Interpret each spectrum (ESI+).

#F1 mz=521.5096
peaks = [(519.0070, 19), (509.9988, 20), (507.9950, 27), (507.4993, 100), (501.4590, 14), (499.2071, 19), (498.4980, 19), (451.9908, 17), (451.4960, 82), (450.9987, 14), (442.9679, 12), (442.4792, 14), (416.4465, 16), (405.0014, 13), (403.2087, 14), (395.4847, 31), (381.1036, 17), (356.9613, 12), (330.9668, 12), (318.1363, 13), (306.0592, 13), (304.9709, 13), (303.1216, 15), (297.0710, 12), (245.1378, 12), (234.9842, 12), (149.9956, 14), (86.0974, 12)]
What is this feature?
Not annotated. Observed at 3.2 min.

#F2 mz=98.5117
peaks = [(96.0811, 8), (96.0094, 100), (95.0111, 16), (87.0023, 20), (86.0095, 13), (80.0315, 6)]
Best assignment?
No confident match or formula. Observed at 3.3 min.

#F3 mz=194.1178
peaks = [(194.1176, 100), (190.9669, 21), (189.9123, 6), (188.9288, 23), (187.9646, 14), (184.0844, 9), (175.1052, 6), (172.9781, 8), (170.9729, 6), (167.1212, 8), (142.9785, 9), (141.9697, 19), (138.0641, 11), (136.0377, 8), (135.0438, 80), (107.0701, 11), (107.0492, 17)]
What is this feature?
Best ion formula, uncertain: C11H16NO2+. Observed at 3.3 min.

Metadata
Instrument: maXis 4G
Run type: blank
Data set: AMG Bloom Attack
Repository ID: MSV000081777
